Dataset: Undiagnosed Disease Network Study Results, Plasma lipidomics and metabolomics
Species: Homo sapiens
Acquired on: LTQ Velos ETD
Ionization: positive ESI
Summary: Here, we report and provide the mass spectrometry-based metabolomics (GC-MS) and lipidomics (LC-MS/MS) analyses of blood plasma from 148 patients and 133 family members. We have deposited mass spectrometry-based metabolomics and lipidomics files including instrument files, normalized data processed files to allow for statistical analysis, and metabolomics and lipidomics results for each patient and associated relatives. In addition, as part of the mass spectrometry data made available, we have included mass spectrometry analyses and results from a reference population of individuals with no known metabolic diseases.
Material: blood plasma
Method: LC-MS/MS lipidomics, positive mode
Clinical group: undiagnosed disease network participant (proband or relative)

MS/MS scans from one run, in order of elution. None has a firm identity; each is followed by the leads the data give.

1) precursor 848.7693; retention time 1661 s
549.5239 999 C36H69O3+
575.5837 470
577.5396 326
603.5575 266 C36H75O6+
831.7941 185
Result: Ion C53H102NO6+, likely [M+NH4]+ of C53H98O6; structure open. Likely class: Glycerolipids. This scan alone may not settle the call.

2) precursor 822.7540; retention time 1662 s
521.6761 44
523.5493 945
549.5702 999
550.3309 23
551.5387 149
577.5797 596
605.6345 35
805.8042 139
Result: The ion is C51H100NO6+. This scan alone may not settle the call.

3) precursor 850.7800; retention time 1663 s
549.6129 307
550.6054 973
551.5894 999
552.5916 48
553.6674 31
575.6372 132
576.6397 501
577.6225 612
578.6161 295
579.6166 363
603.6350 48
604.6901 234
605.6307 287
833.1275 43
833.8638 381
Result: Tentative composition C53H102NO6+. The selected precursor is its M+2 isotope peak.

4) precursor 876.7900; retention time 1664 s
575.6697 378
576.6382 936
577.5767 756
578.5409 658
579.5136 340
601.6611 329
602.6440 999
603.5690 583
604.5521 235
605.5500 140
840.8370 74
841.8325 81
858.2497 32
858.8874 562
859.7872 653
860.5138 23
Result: Tentative composition C55H104NO6+. The selected precursor is its M+2 isotope peak.

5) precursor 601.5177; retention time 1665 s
93.0697 95 C7H9+
95.0854 396 C7H11+
97.1010 126 C7H13+
107.0855 93 C8H11+
109.1012 272 C8H13+
111.1168 63 C8H15+
121.1013 213 C9H13+
123.1169 160 C9H15+
133.1013 64 C10H13+
135.1170 215 C10H15+
137.1327 82 C10H17+
149.1326 122 C11H17+
151.1483 59 C11H19+
161.1327 63 C12H17+
163.1483 80 C12H19+
175.1484 59 C13H19+
245.2268 63 C18H29+
247.2424 77 C18H31+
263.2373 180 C18H31O+
265.2529 165 C18H33O+
545.4938 53 C36H65O3+ loss of C3H4O
601.5196 999 C39H69O4+ (precursor)
Result: Ion C39H69O4+, likely [M+H-H2O]+ of C39H70O5; structure open.

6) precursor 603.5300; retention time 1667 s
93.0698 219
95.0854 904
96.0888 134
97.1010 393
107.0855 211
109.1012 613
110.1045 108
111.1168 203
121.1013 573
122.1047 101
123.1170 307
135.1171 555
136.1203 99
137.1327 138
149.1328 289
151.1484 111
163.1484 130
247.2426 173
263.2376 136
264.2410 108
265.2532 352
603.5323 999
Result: Formula candidates: C34H71N2O6+, score 0.71. If C34H71N2O6+: main product ions: 265.2532 C18H33O+, 263.2376 C18H31O+, 247.2426 C18H31+, 163.1484 C12H19+, 151.1484 C11H19+, 149.1328 C11H17+, 137.1327 C10H17+, 135.1171 C10H15+, 123.1170 C9H15+, 121.1013 C9H13+, 111.1168 C8H15+, 109.1012 C8H13+, 107.0855 C8H11+, 97.1010 C7H13+, 95.0854 C7H11+, 93.0698 C7H9+.

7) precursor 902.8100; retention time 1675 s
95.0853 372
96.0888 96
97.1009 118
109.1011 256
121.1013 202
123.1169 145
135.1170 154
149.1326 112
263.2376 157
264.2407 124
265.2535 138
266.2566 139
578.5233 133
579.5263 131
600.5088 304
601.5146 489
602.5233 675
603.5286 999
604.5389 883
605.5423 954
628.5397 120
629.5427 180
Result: The ion is C57H106NO6+. The selected precursor is its M+2 isotope peak.

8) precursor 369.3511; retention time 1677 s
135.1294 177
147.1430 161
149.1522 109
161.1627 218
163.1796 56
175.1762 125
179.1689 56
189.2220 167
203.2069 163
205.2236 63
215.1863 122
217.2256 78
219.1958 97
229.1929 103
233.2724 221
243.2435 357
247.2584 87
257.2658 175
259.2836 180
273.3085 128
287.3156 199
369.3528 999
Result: The ion is C27H45+. This scan alone may not settle the call. Some main peaks are unassigned, so the spectrum may be mixed.

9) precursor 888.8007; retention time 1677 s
575.5434 40
589.6137 999
590.3334 26
591.5740 327 C39H75O3+
601.5945 419 C41H77O2+
603.5638 465
615.5798 58
853.8652 40
871.8099 457
Result: Tentative composition C56H106NO6+. This scan alone may not settle the call.

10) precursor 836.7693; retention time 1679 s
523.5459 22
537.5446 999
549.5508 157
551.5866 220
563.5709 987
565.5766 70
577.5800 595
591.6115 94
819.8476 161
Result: Tentative composition C52H102NO6+. This scan alone may not settle the call.

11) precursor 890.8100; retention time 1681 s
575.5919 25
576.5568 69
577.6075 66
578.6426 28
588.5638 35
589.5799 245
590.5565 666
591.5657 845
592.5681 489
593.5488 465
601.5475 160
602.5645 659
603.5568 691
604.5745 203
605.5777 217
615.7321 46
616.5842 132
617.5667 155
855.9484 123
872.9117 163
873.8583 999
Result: Tentative composition C56H106NO6+. The selected precursor is its M+2 isotope peak.

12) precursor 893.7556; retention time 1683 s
95.0855 24 C7H11+
262.2535 17
264.2690 345
265.2533 17 C18H33O+
392.3896 22
589.5207 109 C38H69O4+
590.5239 33
591.5363 97 C38H71O4+
592.5396 31
601.5203 90 C39H69O4+
602.5240 32
603.5361 20 C39H71O4+
611.5021 119
612.5054 40
613.5175 90
614.5224 28
614.6247 55
623.5027 108 C39H68NaO4+
624.5052 37
625.5173 20
637.5183 20 C40H70NaO4+
893.7590 999 C56H102NaO6+ (precursor)
Result: The ion is C56H102NaO6+. Likely class: Glycerolipids.

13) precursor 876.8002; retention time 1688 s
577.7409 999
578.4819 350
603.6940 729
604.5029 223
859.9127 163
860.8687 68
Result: The ion is C55H106NO6+. This scan alone may not settle the call.

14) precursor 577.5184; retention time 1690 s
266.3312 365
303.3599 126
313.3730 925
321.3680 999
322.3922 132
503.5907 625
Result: The ion is C37H69O4+. This scan alone may not settle the call.

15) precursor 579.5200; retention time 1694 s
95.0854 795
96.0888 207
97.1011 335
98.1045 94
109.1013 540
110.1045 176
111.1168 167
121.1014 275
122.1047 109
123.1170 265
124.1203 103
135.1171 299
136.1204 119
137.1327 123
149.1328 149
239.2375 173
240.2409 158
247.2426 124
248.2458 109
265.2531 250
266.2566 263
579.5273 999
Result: Fragments with one fitting formula: 149.1328 C11H17+, 137.1327 C10H17+, 135.1171 C10H15+, 123.1170 C9H15+, 121.1014 C9H13+, 111.1168 C8H15+, 109.1013 C8H13+, 97.1011 C7H13+, 95.0854 C7H11+.

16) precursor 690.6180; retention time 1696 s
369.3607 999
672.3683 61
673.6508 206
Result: Tentative composition C47H80NO2+.

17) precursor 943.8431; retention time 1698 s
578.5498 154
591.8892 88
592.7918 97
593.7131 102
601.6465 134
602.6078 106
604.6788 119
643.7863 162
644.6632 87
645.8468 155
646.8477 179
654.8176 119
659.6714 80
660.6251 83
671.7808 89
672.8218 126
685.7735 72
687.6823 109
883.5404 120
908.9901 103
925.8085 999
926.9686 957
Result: Tentative composition C59H111N2O6+. This ion alone may not settle the call.

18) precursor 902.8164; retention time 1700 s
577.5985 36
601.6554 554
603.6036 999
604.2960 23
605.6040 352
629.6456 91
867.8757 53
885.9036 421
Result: The ion is C57H108NO6+. This scan alone may not settle the call.

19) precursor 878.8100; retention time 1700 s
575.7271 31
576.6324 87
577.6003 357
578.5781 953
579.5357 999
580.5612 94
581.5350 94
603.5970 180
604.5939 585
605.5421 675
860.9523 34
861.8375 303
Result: Tentative composition C55H106NO6+. The selected precursor is its M+2 isotope peak.

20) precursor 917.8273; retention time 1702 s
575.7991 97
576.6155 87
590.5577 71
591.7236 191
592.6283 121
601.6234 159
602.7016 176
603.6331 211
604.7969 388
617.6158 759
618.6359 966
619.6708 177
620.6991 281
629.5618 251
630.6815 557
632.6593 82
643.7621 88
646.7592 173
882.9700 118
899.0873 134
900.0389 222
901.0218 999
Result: Tentative composition C57H109N2O6+. This ion alone may not settle the call.

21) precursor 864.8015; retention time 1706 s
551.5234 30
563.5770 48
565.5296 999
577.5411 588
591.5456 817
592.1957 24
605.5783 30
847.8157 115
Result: The ion is C54H106NO6+. This scan alone may not settle the call.

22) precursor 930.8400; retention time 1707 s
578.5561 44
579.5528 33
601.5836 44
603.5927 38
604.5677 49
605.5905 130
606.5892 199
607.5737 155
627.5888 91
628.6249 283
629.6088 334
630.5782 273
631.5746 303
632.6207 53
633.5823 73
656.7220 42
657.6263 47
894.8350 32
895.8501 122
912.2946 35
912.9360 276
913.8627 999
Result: The ion is C59H110NO6+. The selected precursor is its M+2 isotope peak.
